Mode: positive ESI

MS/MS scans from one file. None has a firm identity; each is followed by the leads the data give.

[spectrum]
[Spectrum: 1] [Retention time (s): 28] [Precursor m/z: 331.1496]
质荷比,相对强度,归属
134.0596,227,C8H8NO+
152.0705,999,C8H10NO2+
216.8259,242,
252.9723,62,
Annotation: C14H23N2O7+; most likely C14H19NO7 as [M+NH4]+. No structure assigned.

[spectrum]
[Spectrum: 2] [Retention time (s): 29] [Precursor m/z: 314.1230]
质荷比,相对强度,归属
50.9020,35,
70.9260,36,
152.0705,999,C8H10NO2+
194.0807,66,C10H12NO3+
199.1679,32,
217.0584,101,C8H11NO6+•
217.0816,66,
217.1939,37,
296.1115,163,
314.1222,136,C14H20NO7+ (precursor)
Annotation: Ion formula probably C14H20NO7+.
Candidates, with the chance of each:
- 0.06 CC(=O)Nc1ccc(OC2OC(CO)C(O)C(O)C2O)cc1 as [M+H]+
- 0.05 COC(=O)c1ccc(NC2OC(CO)C(O)C(O)C2O)cc1 as [M+H]+
- 0.04 Pyridoxine + O-Hex, Cc1ncc(COC2OC(CO)C(O)C(O)C2O)c(CO)c1O as [M+H-H2O]+
- 0.85 not listed

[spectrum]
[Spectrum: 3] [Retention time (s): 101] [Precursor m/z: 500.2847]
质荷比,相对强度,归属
85.0284,353,C4H5O2+
107.0854,134,C8H11+
127.0385,97,C6H7O3+
211.1475,118,C16H19+
229.1226,229,C15H17O2+
239.1789,460,C18H23+
257.1898,95,C18H25O+
267.1738,147,C19H23O+
285.1844,999,
303.1948,102,C19H27O3+
Annotation: C25H42NO9+; most likely C25H38O9 as [M+NH4]+. No structure assigned.
Candidates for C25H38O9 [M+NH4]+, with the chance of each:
- 0.31 2-Glucopyranosylatractyligenin, C=C1C2CCC3C4(C)CC(OC5OC(CO)C(O)C(O)C5O)CC(C(=O)O)C4CCC3(C2)C1O
- 0.69 not listed
